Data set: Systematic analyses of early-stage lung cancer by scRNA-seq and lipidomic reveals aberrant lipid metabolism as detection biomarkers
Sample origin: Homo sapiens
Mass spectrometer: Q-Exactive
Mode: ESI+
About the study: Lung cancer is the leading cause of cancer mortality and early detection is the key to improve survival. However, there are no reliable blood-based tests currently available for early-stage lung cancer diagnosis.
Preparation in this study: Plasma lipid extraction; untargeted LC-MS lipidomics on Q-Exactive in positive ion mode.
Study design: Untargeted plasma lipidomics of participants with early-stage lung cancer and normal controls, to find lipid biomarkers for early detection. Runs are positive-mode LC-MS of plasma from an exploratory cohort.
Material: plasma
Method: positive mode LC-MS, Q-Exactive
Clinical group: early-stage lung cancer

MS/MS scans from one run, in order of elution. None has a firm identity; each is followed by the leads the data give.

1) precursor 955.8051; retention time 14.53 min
918.717 <322>
917.718 <223>
638.488 <179> <C36H66N2O7+•>
637.480 <210> <C36H65N2O7+>
319.226 <248> <C15H31N2O5+>
282.280 <83> <C18H36NO+>
261.222 <80> <C18H29O+>
184.074 <118> <C9H12O4+•>
145.102 <73> <C11H13+>
109.102 <275> <C8H13+>
107.086 <183> <C8H11+>
95.086 <381> <C7H11+>
93.071 <99> <C7H9+>
91.932 <335>
91.927 <90>
88.113 <999> <C5H14N+>
86.097 <99> <C5H12N+>
81.071 <411> <C6H9+>
79.055 <91> <C6H7+>
71.086 <104> <C5H11+>
69.071 <101> <C5H9+>
67.055 <326> <C5H7+>
Result: Ion formula probably C59H107N2O7+. This ion alone may not settle the call.

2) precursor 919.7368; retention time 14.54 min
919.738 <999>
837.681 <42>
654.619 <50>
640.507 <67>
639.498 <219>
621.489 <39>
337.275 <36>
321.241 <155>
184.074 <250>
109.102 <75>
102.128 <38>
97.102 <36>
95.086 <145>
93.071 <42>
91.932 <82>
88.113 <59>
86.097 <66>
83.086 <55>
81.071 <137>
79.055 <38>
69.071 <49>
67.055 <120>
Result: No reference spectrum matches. No formula scored well. Low-mass fragments fit 109.102 C8H13+, 102.128 C6H16N+, 97.102 C7H13+, 95.086 C7H11+, 93.071 C7H9+, 88.113 C5H14N+, 86.097 C5H12N+, 83.086 C6H11+, 81.071 C6H9+, 79.055 C6H7+, 69.071 C5H9+, 67.055 C5H7+.

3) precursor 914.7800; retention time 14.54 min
880.749 <289> <C56H98NO6+ (CH6O lost)>
879.745 <573> <C57H99O6+ (H2O + NH3 lost)>
600.509 <312>
599.505 <999> <C39H67O4+>
184.074 <152> <C9H12O4+•>
147.117 <128> <C11H15+>
135.117 <126> <C10H15+>
133.102 <158> <C10H13+>
123.117 <178> <C9H15+>
121.102 <237> <C9H13+>
119.086 <132> <C9H11+>
109.102 <316> <C8H13+>
107.086 <260> <C8H11+>
105.071 <169> <C8H9+>
95.086 <803> <C7H11+>
93.071 <338> <C7H9+>
91.055 <141> <C7H7+>
83.086 <178> <C6H11+>
81.071 <788> <C6H9+>
79.055 <245> <C6H7+>
69.071 <237> <C5H9+>
67.055 <659> <C5H7+>
Result: Ion formula probably C57H104NO7+.

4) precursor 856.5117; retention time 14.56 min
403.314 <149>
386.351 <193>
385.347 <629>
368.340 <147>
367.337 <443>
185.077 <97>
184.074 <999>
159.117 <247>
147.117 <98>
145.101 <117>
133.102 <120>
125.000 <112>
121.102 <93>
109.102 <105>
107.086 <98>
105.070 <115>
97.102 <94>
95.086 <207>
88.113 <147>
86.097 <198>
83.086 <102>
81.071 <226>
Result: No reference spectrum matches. No formula scored well. Low-mass fragments fit 147.117 C11H15+, 133.102 C10H13+, 121.102 C9H13+, 109.102 C8H13+, 107.086 C8H11+, 105.070 C8H9+, 97.102 C7H13+, 95.086 C7H11+, 88.113 C5H14N+, 86.097 C5H12N+, 83.086 C6H11+, 81.071 C6H9+.

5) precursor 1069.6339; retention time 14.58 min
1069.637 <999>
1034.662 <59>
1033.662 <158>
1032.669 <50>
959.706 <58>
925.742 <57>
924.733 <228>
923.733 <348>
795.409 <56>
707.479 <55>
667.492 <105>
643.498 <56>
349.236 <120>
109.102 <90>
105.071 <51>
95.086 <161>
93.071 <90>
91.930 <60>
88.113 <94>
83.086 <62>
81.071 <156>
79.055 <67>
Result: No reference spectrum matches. No formula scored well. Mass differences fit HCl to 1033.662. Low-mass fragments fit 109.102 C8H13+, 105.071 C8H9+, 95.086 C7H11+, 93.071 C7H9+, 88.113 C5H14N+, 83.086 C6H11+, 81.071 C6H9+, 79.055 C6H7+.

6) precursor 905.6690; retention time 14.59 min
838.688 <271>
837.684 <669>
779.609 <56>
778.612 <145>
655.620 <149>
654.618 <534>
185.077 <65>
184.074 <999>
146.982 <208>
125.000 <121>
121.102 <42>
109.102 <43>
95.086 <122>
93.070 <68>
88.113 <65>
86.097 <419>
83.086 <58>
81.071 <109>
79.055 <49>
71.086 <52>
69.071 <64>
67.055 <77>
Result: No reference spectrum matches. No formula scored well. Low-mass fragments fit 95.086 C7H11+, 93.070 C7H9+, 88.113 C5H14N+, 86.097 C5H12N+, 83.086 C6H11+, 81.071 C6H9+, 71.086 C5H11+, 69.071 C5H9+, 67.055 C5H7+.

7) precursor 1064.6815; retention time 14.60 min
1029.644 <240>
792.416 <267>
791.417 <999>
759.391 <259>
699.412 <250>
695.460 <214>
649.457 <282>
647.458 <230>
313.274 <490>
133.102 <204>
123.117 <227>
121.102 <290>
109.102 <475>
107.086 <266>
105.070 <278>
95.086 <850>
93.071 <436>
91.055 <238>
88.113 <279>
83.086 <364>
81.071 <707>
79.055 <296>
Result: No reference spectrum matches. No formula scored well. Mass differences fit H2O + NH3 to 1029.644. Low-mass fragments fit 133.102 C10H13+, 123.117 C9H15+, 121.102 C9H13+, 109.102 C8H13+, 107.086 C8H11+, 105.070 C8H9+, 95.086 C7H11+, 93.071 C7H9+, 91.055 C7H7+, 88.113 C5H14N+, 83.086 C6H11+, 81.071 C6H9+, 79.055 C6H7+.

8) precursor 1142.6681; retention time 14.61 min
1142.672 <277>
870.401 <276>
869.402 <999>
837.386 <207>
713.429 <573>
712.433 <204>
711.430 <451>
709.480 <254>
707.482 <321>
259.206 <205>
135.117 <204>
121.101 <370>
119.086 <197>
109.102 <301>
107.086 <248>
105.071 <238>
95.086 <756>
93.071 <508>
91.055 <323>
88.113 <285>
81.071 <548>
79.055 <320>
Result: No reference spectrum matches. No formula scored well. Low-mass fragments fit 135.117 C10H15+, 121.101 C9H13+, 119.086 C9H11+, 109.102 C8H13+, 107.086 C8H11+, 105.071 C8H9+, 95.086 C7H11+, 93.071 C7H9+, 91.055 C7H7+, 88.113 C5H14N+, 81.071 C6H9+, 79.055 C6H7+.

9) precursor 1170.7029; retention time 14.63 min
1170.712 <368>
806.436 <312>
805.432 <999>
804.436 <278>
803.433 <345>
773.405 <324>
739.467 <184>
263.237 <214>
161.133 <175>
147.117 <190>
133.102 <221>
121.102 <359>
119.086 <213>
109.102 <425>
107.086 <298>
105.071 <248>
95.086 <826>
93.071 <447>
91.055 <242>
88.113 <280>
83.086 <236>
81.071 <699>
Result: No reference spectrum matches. No formula scored well. Low-mass fragments fit 147.117 C11H15+, 133.102 C10H13+, 121.102 C9H13+, 119.086 C9H11+, 109.102 C8H13+, 107.086 C8H11+, 105.071 C8H9+, 95.086 C7H11+, 93.071 C7H9+, 91.055 C7H7+, 88.113 C5H14N+, 83.086 C6H11+, 81.071 C6H9+.

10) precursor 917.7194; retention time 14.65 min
917.722 <999> <precursor>
638.489 <90> <C39H67NaO5+•>
637.482 <309> <C39H66NaO5+>
635.467 <28>
320.228 <29>
319.225 <308> <C18H32NaO3+>
317.211 <35>
184.074 <90> <C9H12O4+•>
123.117 <19> <C9H15+>
109.102 <35> <C8H13+>
107.086 <38> <C8H11+>
101.971 <43>
95.087 <81> <C7H11+>
93.071 <38> <C7H9+>
91.055 <33> <C7H7+>
88.113 <37>
86.097 <19>
83.086 <34> <C6H11+>
81.071 <112> <C6H9+>
79.055 <54> <C6H7+>
69.071 <29> <C5H9+>
67.055 <99> <C5H7+>
Result: Ion formula probably C57H98NaO7+.

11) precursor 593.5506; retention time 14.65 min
593.551 <999> <precursor>
382.981 <16>
327.336 <18>
310.310 <132>
309.328 <23>
123.117 <55> <C9H15+>
111.117 <50> <C8H15+>
109.102 <177> <C8H13+>
97.102 <97> <C7H13+>
95.086 <336> <C7H11+>
91.929 <61>
88.113 <51>
85.102 <269> <C6H13+>
83.086 <126> <C6H11+>
81.071 <218> <C6H9+>
71.086 <392> <C5H11+>
69.071 <112> <C5H9+>
67.055 <163> <C5H7+>
65.951 <50>
59.061 <104>
57.071 <393> <C4H9+>
55.055 <23> <C4H7+>
Result: Ion formula probably C38H73O4+.

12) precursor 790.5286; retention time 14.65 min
753.558 <48>
717.581 <42>
403.314 <38>
386.350 <54>
385.347 <141> <C27H45O+>
368.340 <41>
367.337 <83> <C27H43+>
333.240 <54>
279.233 <61> <C18H31O2+>
186.078 <68>
185.078 <166>
184.074 <999> <C5H15NO4P+>
159.117 <52> <C12H15+>
125.000 <122> <C2H6O4P+>
109.102 <40>
95.086 <71> <C7H11+>
91.931 <45>
88.113 <34>
86.097 <174> <C5H12N+>
81.071 <65> <C6H9+>
60.082 <39>
59.061 <86>
Result: Ion formula probably C41H77NO11P+.
Chance of each structure for C41H77NO11P [M+H]+: CCCCCCCCCCCCCCC(=O)OCC(COP(=O)(O)OCC[N+](C)(C)C)OC(=O)CC=CCC1C(O)CC(O)C1C=CC(O)CCCCC 0.10 | CCCCCCCCCCCCCCC(=O)OC(COC(=O)CC=CCC1C(O)CC(O)C1C=CC(O)CCCCC)COP(=O)(O)OCC[N+](C)(C)C 0.08 | CCCCCCCCCCCCCCCC(=O)OCC(COP(=O)(O)OCC[N+](C)(C)C)OC(=O)CCCCCCCC(C=CC=O)OC1CCCCO1 0.05 | not listed 0.77

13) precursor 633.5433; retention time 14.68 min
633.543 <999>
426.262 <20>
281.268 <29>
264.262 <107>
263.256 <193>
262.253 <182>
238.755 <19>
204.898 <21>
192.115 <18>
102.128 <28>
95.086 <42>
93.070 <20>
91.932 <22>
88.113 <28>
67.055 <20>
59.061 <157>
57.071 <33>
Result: The ion is C38H74NaO5+. This ion alone may not settle the call.

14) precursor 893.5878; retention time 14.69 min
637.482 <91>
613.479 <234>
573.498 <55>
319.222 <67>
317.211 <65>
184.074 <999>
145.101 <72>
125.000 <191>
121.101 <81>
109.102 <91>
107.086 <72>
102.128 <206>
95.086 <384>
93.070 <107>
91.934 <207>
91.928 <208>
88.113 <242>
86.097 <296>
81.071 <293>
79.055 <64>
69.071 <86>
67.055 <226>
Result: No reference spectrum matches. No formula scored well. Low-mass fragments fit 121.101 C9H13+, 109.102 C8H13+, 107.086 C8H11+, 102.128 C6H16N+, 95.086 C7H11+, 93.070 C7H9+, 88.113 C5H14N+, 86.097 C5H12N+, 81.071 C6H9+, 79.055 C6H7+, 69.071 C5H9+, 67.055 C5H7+.

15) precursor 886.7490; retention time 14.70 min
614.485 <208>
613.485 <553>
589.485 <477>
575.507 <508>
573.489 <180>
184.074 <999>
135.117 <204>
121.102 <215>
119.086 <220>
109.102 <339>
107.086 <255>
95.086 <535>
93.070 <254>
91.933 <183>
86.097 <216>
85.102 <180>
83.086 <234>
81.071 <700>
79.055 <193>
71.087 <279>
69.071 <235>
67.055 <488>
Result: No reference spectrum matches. No formula scored well. Low-mass fragments fit 135.117 C10H15+, 121.102 C9H13+, 119.086 C9H11+, 109.102 C8H13+, 107.086 C8H11+, 95.086 C7H11+, 93.070 C7H9+, 86.097 C5H12N+, 85.102 C6H13+, 83.086 C6H11+, 81.071 C6H9+, 79.055 C6H7+, 71.087 C5H11+, 69.071 C5H9+, 67.055 C5H7+.

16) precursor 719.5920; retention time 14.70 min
719.594 <999> <precursor>
495.940 <13>
367.336 <19>
352.256 <54>
351.251 <467> <C19H36NaO4+>
199.168 <14>
184.073 <114> <C9H12O4+•>
180.933 <14>
121.102 <18>
111.118 <13>
109.102 <14>
107.086 <15>
102.129 <20>
95.086 <31> <C7H11+>
91.934 <28>
91.928 <35>
88.113 <71>
86.097 <28>
83.086 <13>
81.071 <18>
79.956 <28>
59.061 <234>
Result: Likely formula C46H80O4 ([M+Na]+, ion C46H80NaO4+). Class: Steroids and steroid derivatives. This scan alone may not settle the call.

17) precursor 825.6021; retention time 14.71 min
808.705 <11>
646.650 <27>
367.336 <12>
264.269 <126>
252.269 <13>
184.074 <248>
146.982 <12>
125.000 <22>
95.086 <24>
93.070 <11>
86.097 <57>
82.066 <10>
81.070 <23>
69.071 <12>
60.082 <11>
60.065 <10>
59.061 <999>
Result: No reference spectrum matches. No formula scored well. Low-mass fragments fit 86.097 C5H12N+, 59.061 C2H7N2+.

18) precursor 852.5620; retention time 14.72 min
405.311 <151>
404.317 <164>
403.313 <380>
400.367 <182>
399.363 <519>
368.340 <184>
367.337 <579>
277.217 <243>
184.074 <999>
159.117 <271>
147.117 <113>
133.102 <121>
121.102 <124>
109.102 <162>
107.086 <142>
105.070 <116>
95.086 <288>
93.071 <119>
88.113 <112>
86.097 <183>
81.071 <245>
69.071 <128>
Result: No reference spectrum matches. No formula scored well. Low-mass fragments fit 159.117 C12H15+, 133.102 C10H13+, 121.102 C9H13+, 109.102 C8H13+, 107.086 C8H11+, 105.070 C8H9+, 95.086 C7H11+, 93.071 C7H9+, 88.113 C5H14N+, 86.097 C5H12N+, 81.071 C6H9+, 69.071 C5H9+.

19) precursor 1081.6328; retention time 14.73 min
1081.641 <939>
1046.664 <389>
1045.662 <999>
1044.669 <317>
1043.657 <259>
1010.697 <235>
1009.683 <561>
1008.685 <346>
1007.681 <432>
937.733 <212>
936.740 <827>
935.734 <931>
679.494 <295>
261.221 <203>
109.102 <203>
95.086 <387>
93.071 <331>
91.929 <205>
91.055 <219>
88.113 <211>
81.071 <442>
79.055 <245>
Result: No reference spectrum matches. No formula scored well. Mass differences fit HCl to 1045.662. Low-mass fragments fit 109.102 C8H13+, 95.086 C7H11+, 93.071 C7H9+, 91.055 C7H7+, 88.113 C5H14N+, 81.071 C6H9+, 79.055 C6H7+.

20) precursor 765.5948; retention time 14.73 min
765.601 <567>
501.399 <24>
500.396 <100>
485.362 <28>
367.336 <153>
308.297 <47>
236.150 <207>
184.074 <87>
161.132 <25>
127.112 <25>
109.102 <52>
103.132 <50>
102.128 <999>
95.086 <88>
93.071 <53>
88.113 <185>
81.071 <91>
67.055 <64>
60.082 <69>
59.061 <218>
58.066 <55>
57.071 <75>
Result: Ion formula probably C47H82NaO6+. This scan alone may not settle the call. Much of the strong signal is not assigned to this ion.

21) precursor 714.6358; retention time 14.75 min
679.590 <243>
370.355 <177>
369.352 <999> <C27H45+>
341.305 <100> <C21H41O3+>
175.149 <137> <C13H19+>
161.133 <231> <C12H17+>
147.117 <262> <C11H15+>
135.117 <145> <C10H15+>
123.117 <105> <C9H15+>
109.102 <270> <C8H13+>
97.102 <100> <C7H13+>
95.086 <337> <C7H11+>
93.070 <92> <C7H9+>
91.931 <188>
85.102 <142> <C6H13+>
83.086 <148> <C6H11+>
81.071 <240> <C6H9+>
71.086 <246> <C5H11+>
69.071 <141> <C5H9+>
67.055 <128> <C5H7+>
59.061 <187>
57.071 <185> <C4H9+>
Result: Ion formula probably C46H84NO4+.

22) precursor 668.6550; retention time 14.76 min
668.657 <709> <precursor>
651.653 <273>
650.645 <824> <C42H84NO3+ (H2O lost)>
632.630 <137>
552.608 <321> <C37H78NO+>
368.391 <181> <C24H50NO+>
318.301 <96> <C18H40NO3+>
300.290 <370> <C18H38NO2+>
296.330 <98>
282.280 <544> <C18H36NO+>
265.276 <147>
264.269 <514> <C18H34N+>
252.269 <111> <C17H34N+>
97.102 <110> <C7H13+>
95.086 <148> <C7H11+>
81.071 <125> <C6H9+>
71.086 <127> <C5H11+>
69.071 <93> <C5H9+>
67.055 <106> <C5H7+>
60.045 <999> <C2H6NO+>
59.061 <150>
57.071 <130> <C4H9+>
Result: Likely the lipid Cer 42:0;O3 (C42H85NO4, [M+H]+).
